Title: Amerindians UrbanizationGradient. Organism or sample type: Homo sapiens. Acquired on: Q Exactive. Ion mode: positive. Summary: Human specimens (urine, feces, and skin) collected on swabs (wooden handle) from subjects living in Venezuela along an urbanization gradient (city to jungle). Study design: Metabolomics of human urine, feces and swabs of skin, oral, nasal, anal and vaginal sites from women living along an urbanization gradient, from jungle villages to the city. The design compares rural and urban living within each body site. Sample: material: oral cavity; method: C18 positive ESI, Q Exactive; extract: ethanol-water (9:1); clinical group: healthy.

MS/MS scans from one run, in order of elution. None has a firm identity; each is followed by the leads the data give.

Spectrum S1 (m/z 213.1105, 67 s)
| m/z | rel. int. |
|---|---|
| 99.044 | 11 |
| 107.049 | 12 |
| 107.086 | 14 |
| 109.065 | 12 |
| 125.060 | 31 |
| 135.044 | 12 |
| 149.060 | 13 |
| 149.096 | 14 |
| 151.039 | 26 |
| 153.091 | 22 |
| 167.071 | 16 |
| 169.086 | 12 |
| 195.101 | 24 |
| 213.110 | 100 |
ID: Ion formula probably C9H18NaO4+. The call may need more than this one scan.

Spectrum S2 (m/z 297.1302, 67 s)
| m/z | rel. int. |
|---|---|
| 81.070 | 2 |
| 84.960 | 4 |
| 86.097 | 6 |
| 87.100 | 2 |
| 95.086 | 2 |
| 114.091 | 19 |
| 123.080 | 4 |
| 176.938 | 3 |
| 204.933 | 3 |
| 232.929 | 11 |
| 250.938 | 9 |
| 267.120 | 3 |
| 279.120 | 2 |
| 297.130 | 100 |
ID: Likely inorganic or metal-containing ion. This scan alone may not settle the call.

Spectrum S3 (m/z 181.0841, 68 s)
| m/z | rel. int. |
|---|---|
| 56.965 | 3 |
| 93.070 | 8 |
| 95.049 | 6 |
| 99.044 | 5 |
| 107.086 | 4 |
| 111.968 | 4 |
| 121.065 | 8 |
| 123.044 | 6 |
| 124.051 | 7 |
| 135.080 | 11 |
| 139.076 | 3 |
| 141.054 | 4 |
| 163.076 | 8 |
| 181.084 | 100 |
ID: Ion formula probably C8H14NaO3+. The call may need more than this one scan.

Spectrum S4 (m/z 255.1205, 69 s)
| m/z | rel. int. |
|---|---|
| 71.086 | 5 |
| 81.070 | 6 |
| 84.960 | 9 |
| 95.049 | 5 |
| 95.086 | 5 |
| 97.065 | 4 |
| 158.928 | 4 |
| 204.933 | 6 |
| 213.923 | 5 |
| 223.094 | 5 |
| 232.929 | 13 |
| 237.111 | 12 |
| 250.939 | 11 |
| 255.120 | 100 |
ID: Ion formula probably C11H20NaO5+.

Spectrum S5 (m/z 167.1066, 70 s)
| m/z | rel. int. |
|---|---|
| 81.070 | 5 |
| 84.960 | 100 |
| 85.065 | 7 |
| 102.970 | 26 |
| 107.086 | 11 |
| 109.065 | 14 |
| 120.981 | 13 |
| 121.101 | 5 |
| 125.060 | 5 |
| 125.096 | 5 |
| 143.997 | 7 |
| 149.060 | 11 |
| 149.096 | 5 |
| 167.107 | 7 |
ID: Ion C10H15O2+, likely [M+H]+ of C10H14O2; structure open. Much of the strong signal is not assigned to this ion.

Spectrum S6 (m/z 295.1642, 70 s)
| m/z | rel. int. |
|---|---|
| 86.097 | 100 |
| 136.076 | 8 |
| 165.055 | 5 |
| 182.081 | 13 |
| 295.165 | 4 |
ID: Tentatively H-Leu-Tyr-OH, CC(C)CC(N)C(=O)NC(Cc1ccc(O)cc1)C(=O)O or a related isomer (C15H22N2O4, [M+H]+).
Assigned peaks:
  m/z 295.165 C15H23N2O4+ precursor
  m/z 182.081 C9H12NO3+
  m/z 165.055 C9H9O3+
  m/z 136.076 C8H10NO+
  m/z 86.097 C5H12N+
Ranked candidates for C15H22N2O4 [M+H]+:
  65% H-Leu-Tyr-OH, CC(C)CC(N)C(=O)NC(Cc1ccc(O)cc1)C(=O)O
  11% Ile-Tyr, CCC(C)C(N)C(=O)NC(Cc1ccc(O)cc1)C(=O)O
  24% none of these

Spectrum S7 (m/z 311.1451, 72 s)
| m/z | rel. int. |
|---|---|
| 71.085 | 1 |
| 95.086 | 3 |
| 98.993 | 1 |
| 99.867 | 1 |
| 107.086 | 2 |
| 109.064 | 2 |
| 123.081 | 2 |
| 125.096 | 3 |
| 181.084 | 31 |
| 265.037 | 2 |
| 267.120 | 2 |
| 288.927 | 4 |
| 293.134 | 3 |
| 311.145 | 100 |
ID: Ion formula probably C14H24NaO6+. This scan alone may not settle the call.
Assigned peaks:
  m/z 311.145 C14H24NaO6+ precursor
  m/z 267.120 C12H20NaO5+ (loss of C2H4O)
  m/z 181.084 C8H14NaO3+
  m/z 109.064 C7H9O+
  m/z 107.086 C8H11+
  m/z 95.086 C7H11+
  m/z 71.085 C5H11+

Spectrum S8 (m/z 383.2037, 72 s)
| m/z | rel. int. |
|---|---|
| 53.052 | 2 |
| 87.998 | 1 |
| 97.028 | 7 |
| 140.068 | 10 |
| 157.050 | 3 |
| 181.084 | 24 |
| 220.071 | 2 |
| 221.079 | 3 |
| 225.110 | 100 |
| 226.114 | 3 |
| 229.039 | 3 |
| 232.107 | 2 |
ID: Low-mass fragments fit 97.028 C5H5O2+. Ranked ion formulas (unconfirmed): C18H32NaO7+ 0.38. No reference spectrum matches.

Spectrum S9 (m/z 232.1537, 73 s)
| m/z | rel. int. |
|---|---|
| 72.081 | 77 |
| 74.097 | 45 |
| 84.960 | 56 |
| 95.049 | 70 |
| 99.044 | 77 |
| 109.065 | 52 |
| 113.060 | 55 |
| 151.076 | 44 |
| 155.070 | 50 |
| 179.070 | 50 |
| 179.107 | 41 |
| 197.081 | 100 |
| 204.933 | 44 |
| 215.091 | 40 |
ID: The ion is C11H22NO4+.
Assigned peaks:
  m/z 179.107 C11H15O2+ (loss of 2 H2O + NH3)
  m/z 155.070 C8H11O3+ (loss of C3H11NO)
  m/z 151.076 C9H11O2+ (loss of C2H11NO2)
  m/z 113.060 C6H9O2+
  m/z 109.065 C7H9O+
  m/z 99.044 C5H7O2+
  m/z 95.049 C6H7O+

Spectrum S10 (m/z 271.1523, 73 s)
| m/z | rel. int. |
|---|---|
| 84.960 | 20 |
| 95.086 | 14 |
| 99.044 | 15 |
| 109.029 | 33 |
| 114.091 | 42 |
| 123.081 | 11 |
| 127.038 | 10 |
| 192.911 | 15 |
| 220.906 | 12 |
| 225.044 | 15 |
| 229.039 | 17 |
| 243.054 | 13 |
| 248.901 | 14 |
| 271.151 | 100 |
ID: Ion formula probably C12H24NaO5+.

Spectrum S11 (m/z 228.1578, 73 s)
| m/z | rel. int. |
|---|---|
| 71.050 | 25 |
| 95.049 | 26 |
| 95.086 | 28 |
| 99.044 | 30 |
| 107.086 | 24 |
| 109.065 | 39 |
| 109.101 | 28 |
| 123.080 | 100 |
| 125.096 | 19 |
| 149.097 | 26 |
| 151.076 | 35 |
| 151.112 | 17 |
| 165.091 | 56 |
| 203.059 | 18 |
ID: Ion C12H22NO3+, likely [M+NH4]+ of C12H18O3; structure open.
Assigned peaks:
  m/z 165.091 C10H13O2+ (loss of C2H9NO)
  m/z 151.112 C10H15O+ (loss of C2H7NO2)
  m/z 151.076 C9H11O2+ (loss of C3H11NO)
  m/z 149.097 C10H13O+ (loss of C2H9NO2)
  m/z 109.101 C8H13+
  m/z 109.065 C7H9O+
  m/z 107.086 C8H11+
  m/z 99.044 C5H7O2+
  m/z 95.086 C7H11+
  m/z 95.049 C6H7O+
  m/z 71.050 C4H7O+

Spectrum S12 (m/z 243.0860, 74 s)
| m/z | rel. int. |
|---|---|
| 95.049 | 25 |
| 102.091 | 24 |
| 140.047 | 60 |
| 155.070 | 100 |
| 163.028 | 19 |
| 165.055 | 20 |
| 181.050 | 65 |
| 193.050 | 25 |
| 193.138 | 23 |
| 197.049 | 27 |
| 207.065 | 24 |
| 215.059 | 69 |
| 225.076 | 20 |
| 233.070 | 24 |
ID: Tentatively 2,3-dihydroxy-1-(4-hydroxy-3,5-dimethoxyphenyl)propan-1-one, COc1cc(C(=O)C(O)CO)cc(OC)c1O (C11H14O6, [M+H]+).
Assigned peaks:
  m/z 225.076 C11H13O5+ (loss of H2O)
  m/z 207.065 C11H11O4+ (loss of 2 H2O)
  m/z 193.050 C10H9O4+ (loss of CH6O2)
  m/z 181.050 C9H9O4+ (loss of C2H6O2)
  m/z 165.055 C9H9O3+ (loss of C2H6O3)
  m/z 155.070 C8H11O3+ (loss of C3H4O3)
  m/z 140.047 C7H8O3+•
  m/z 95.049 C6H7O+
Ranked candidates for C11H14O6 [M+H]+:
  55% 2,3-dihydroxy-1-(4-hydroxy-3,5-dimethoxyphenyl)propan-1-one, COc1cc(C(=O)C(O)CO)cc(OC)c1O
  4% methyl 2-hydroxy-2-(4-hydroxy-3,5-dimethoxyphenyl)acetate, COC(=O)C(O)c1cc(OC)c(O)c(OC)c1
  3% syringylglycerol, COc1cc(C(=O)OCCO)cc(OC)c1O
  38% none of these

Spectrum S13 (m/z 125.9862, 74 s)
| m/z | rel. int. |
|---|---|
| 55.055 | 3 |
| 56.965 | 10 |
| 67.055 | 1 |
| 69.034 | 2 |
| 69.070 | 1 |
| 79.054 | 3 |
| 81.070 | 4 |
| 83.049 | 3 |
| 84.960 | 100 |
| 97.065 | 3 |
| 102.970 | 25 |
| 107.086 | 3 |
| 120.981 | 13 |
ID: Probably not a sample metabolite as such: calcium adduct ion, CaC3H4NO2+.

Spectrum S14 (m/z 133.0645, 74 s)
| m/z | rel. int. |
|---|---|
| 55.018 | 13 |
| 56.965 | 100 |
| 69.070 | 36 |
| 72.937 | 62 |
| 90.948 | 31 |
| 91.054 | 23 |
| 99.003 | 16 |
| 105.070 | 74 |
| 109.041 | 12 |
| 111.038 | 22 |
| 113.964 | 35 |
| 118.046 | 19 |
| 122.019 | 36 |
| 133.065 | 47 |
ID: The ion is C9H9O+. Much of the strong signal is not assigned to this ion.

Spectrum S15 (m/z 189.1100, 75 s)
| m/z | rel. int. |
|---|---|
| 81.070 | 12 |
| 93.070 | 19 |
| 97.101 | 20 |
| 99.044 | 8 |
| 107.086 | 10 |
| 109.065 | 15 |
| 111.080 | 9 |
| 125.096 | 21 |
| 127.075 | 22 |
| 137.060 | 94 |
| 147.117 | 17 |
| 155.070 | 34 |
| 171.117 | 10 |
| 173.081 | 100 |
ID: Ion C9H17O4+, likely [M+H]+ of C9H16O4; structure open.
Assigned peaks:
  m/z 173.081 C8H13O4+ (loss of CH4)
  m/z 155.070 C8H11O3+ (loss of CH6O)
  m/z 137.060 C8H9O2+ (loss of CH8O2)
  m/z 127.075 C7H11O2+ (loss of C2H6O2)
  m/z 111.080 C7H11O+ (loss of C2H6O3)
  m/z 109.065 C7H9O+ (loss of C2H8O3)
  m/z 107.086 C8H11+ (loss of CH6O4)
  m/z 99.044 C5H7O2+ (loss of C4H10O2)
  m/z 97.101 C7H13+ (loss of C2H4O4)
  m/z 93.070 C7H9+ (loss of C2H8O4)
  m/z 81.070 C6H9+

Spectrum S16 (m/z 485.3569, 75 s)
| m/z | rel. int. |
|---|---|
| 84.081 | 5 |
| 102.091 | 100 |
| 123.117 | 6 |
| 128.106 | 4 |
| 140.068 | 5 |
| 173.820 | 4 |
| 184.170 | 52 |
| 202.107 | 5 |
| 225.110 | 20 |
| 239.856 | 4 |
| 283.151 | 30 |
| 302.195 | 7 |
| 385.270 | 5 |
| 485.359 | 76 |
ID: Tentatively CC1(C)CC(OC(=O)CCC(=O)OC2CC(C)(C)N(CCO)C(C)(C)C2)CC(C)(C)N1CCO or a related isomer (C26H48N2O6, [M+H]+).
Assigned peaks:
  m/z 485.359 C26H49N2O6+ precursor
  m/z 385.270 C20H37N2O5+
  m/z 302.195 C15H28NO5+
  m/z 202.107 C9H16NO4+
  m/z 184.170 C11H22NO+
  m/z 128.106 C7H14NO+
  m/z 123.117 C9H15+
  m/z 102.091 C5H12NO+
  m/z 84.081 C5H10N+
Ranked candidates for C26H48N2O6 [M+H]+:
  39% CC1(C)CC(OC(=O)CCC(=O)OC2CC(C)(C)N(CCO)C(C)(C)C2)CC(C)(C)N1CCO
  6% CCON1C(C)(C)CC(OC(=O)CCC(=O)OC2CC(C)(C)N(OCC)C(C)(C)C2)CC1(C)C
  55% none of these

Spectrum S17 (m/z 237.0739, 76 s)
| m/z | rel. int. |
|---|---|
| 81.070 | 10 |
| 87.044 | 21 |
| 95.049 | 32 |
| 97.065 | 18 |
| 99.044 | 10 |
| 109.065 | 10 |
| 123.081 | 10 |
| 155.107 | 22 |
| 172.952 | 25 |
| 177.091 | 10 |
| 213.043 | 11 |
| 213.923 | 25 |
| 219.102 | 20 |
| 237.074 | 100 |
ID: Ion C10H14NaO5+, likely [M+Na]+ of C10H14O5; structure open. This scan alone may not settle the call.
Assigned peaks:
  m/z 237.074 C10H14NaO5+ precursor
  m/z 109.065 C7H9O+
  m/z 99.044 C5H7O2+
  m/z 97.065 C6H9O+
  m/z 95.049 C6H7O+
  m/z 87.044 C4H7O2+
  m/z 81.070 C6H9+

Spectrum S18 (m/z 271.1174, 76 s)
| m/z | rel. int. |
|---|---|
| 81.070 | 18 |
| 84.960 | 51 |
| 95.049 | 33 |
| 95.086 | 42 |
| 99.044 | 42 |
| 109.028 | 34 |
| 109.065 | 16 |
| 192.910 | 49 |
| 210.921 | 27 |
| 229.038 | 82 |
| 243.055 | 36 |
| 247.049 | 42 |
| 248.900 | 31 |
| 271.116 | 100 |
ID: Neutral losses: C6H10O5 to 109.065, C6H8O6 to 95.086. Low-mass fragments fit 109.065 C7H9O+, 109.028 C6H5O2+, 95.086 C7H11+, 95.049 C6H7O+, 81.070 C6H9+. Formula: undetermined. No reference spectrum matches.

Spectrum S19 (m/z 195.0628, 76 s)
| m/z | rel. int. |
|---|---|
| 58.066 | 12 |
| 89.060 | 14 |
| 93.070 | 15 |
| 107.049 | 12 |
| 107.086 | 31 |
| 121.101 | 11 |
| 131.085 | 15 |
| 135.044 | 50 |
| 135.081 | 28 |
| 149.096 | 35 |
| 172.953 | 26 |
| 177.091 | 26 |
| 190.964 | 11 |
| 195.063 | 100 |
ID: Low-mass fragments fit 93.070 C7H9+, 89.060 C4H9O2+, 58.066 C3H8N+. Commonly read as 89.060 (polyethylene glycol unit), though other structures fit. Formula: undetermined. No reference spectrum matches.

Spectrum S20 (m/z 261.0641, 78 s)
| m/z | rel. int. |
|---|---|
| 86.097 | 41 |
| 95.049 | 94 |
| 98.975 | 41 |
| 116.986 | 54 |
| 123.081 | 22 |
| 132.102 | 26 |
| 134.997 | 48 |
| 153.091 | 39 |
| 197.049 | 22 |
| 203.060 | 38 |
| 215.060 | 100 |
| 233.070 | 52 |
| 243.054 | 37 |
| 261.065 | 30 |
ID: Likely metal adduct ion.

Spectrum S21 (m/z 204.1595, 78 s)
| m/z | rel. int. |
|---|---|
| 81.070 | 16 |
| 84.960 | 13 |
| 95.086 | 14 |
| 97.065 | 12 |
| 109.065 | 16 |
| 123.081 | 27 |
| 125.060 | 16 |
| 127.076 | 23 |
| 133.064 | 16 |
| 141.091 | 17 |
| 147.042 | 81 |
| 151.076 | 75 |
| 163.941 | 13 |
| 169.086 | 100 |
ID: Ion C10H22NO3+, likely [M+NH4]+ of C10H18O3; structure open. Much of the strong signal is not assigned to this ion.

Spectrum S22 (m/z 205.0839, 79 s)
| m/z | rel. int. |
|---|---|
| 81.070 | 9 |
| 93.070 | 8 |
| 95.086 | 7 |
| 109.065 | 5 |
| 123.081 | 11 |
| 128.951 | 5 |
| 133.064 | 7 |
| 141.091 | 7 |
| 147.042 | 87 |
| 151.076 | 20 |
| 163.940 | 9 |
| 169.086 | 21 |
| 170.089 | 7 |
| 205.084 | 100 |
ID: Ion formula probably C10H14NaO3+.
Assigned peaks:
  m/z 205.084 C10H14NaO3+ precursor
  m/z 169.086 C9H13O3+ (loss of CHNa)
  m/z 151.076 C9H11O2+ (loss of CH3NaO)
  m/z 147.042 C7H8NaO2+ (loss of C3H6O)
  m/z 141.091 C8H13O2+ (loss of C2HNaO)
  m/z 133.064 C9H9O+ (loss of CH5NaO2)
  m/z 109.065 C7H9O+ (loss of C3H5NaO2)
  m/z 95.086 C7H11+
  m/z 93.070 C7H9+
  m/z 81.070 C6H9+

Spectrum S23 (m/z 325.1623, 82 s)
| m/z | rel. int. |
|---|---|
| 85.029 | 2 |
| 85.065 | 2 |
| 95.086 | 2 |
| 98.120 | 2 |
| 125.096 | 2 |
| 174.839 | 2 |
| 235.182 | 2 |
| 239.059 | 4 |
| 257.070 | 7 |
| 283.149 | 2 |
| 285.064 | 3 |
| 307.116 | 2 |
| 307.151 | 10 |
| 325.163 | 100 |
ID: Ion formula probably C15H26NaO6+.

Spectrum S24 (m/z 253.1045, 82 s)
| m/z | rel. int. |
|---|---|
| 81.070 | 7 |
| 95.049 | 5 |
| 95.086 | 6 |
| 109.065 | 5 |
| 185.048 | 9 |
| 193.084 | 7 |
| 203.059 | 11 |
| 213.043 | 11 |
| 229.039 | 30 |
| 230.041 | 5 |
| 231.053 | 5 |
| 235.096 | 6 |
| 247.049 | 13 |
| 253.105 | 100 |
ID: The ion is C11H18NaO5+. This scan alone may not settle the call.

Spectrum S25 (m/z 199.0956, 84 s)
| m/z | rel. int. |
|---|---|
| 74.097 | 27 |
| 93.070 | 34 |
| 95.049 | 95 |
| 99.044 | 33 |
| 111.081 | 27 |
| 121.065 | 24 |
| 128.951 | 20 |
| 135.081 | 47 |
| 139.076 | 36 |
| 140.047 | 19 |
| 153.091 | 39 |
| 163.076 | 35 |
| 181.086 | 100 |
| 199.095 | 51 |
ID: Neutral losses: H2O to 181.086, 2 H2O to 163.076, CH2O2 to 153.091, C2H4O2 to 139.076. Low-mass fragments fit 121.065 C8H9O+, 111.081 C7H11O+, 99.044 C5H7O2+, 95.049 C6H7O+, 93.070 C7H9+. Formula: undetermined. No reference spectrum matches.

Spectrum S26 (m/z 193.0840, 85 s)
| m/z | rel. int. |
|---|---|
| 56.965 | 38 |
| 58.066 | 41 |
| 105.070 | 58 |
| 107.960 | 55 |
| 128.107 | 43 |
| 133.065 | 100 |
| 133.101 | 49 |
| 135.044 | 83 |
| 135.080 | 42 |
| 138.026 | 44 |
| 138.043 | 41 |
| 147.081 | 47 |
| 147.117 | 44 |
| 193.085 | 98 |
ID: Ion formula probably C9H14NaO3+. The call may need more than this one scan.

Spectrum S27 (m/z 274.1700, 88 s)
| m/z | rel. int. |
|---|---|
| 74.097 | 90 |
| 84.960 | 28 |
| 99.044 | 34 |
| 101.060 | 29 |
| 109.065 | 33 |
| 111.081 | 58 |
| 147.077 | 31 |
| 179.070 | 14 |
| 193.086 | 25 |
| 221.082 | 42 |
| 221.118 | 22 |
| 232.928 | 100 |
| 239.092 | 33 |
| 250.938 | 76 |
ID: Low-mass fragments fit 111.081 C7H11O+, 109.065 C7H9O+, 74.097 C4H12N+. Formula: undetermined. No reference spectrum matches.

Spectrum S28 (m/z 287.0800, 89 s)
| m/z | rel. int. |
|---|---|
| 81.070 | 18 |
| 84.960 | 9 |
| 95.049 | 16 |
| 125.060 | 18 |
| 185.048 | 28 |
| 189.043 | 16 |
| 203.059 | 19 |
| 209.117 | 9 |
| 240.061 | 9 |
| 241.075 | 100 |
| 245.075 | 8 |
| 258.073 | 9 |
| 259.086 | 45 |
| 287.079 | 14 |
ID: Likely metal adduct ion.

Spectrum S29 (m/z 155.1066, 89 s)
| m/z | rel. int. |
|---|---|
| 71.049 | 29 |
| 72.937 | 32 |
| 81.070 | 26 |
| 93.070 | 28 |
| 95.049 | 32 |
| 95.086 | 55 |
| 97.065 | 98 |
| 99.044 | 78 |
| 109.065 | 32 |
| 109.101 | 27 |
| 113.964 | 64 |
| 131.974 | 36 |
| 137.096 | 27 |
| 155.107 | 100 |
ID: Ion C9H15O2+, likely [M+H]+ of C9H14O2; structure open.
Assigned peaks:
  m/z 155.107 C9H15O2+ precursor
  m/z 137.096 C9H13O+ (loss of H2O)
  m/z 109.101 C8H13+ (loss of CH2O2)
  m/z 109.065 C7H9O+ (loss of C2H6O)
  m/z 99.044 C5H7O2+ (loss of C4H8)
  m/z 97.065 C6H9O+ (loss of C3H6O)
  m/z 95.086 C7H11+ (loss of C2H4O2)
  m/z 95.049 C6H7O+ (loss of C3H8O)
  m/z 93.070 C7H9+ (loss of C2H6O2)
  m/z 81.070 C6H9+ (loss of C3H6O2)
  m/z 71.049 C4H7O+ (loss of C5H8O)
